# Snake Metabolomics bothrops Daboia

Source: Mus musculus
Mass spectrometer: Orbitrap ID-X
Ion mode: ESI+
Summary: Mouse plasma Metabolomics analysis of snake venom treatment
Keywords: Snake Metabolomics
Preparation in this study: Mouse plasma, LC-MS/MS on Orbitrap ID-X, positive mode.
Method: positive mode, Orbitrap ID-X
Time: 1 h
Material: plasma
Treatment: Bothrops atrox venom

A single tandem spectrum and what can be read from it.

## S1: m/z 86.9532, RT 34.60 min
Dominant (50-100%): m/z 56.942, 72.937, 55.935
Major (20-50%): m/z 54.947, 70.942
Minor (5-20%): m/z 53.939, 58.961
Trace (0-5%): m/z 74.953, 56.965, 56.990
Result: Reads as inorganic or metal-containing ion.
